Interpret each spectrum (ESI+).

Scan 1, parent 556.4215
strong (>30%): 89.0603 133.0860
medium (5-30%): 85.1023 [C6H13+] 177.1142 406.7153
weak (<5%): 87.0456 [C4H7O2+] 117.0924 [C6H13O2+] 473.0965
Interpretation: Ion formula probably C31H58NO7+. It comes off at 6.9 min.

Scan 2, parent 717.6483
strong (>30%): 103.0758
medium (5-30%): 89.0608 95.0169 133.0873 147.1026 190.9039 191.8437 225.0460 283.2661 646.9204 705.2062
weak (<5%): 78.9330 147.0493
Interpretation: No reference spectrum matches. Ranked ion formulas (unconfirmed): C45H85N2O4+, score 0.09. By mass alone: 89.0608 C4H9O2+. It comes off at 9.5 min.

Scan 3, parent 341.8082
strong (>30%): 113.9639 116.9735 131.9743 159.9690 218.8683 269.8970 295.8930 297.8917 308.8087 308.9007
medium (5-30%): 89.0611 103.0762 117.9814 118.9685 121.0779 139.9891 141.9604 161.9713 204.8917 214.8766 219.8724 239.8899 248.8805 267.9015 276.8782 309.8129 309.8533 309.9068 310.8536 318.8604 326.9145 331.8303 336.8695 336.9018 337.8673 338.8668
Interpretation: Likely inorganic or metal-containing ion. It comes off at 10.9 min.

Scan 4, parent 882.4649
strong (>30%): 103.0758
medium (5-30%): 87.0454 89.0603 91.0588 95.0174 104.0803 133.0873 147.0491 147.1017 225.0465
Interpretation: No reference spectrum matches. No formula scored well. By mass alone: 89.0603 C4H9O2+, 87.0454 C4H7O2+. It comes off at 10.0 min.

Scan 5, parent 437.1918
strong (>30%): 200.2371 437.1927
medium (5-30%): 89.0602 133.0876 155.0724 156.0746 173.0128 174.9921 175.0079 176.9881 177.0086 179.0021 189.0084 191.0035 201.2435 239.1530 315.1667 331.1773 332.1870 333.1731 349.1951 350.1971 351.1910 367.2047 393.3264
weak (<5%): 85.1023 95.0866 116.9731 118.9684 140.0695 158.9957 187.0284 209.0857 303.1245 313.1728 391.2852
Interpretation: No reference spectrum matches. No formula scored well. Mass differences fit C3H2O3 to 351.1910. By mass alone: 89.0602 C4H9O2+, 85.1023 C6H13+. It comes off at 8.3 min.

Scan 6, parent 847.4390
strong (>30%): 103.0757 [C5H11O2+]
medium (5-30%): 89.0603 [C4H9O2+] 91.0587 [C4H11S+] 104.0803 133.0877 [C6H13O3+] 147.0492 [C6H11O2S+] 147.1014 [C7H15O3+] 225.0468 299.0669
weak (<5%): 95.0172 [C2H7O2S+] 167.0569 [C5H11O6+]
Interpretation: Ion formula probably C38H71O18S+. It comes off at 10.2 min.
Possible structures for C38H70O18S [M+H]+ (probability): 0.11 COCCOCCOCCOCCOCCOCCOCCOCCOCCOCCOCCOCCOCCOCCOCCOS(=O)(=O)c1ccc(C)cc1; 0.89 something else

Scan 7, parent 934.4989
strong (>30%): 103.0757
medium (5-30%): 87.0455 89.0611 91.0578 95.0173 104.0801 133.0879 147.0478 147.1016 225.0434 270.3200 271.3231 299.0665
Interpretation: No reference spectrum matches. No formula scored well. By mass alone: 89.0611 C4H9O2+, 87.0455 C4H7O2+. It comes off at 9.8 min.

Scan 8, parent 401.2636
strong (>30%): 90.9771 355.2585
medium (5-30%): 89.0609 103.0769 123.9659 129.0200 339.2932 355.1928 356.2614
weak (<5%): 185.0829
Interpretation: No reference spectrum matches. No formula scored well. Mass differences fit CH2O2 to 355.2585. By mass alone: 103.0769 C5H11O2+, 89.0609 C4H9O2+. It comes off at 8.2 min.

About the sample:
Instrument: Q Exactive
Study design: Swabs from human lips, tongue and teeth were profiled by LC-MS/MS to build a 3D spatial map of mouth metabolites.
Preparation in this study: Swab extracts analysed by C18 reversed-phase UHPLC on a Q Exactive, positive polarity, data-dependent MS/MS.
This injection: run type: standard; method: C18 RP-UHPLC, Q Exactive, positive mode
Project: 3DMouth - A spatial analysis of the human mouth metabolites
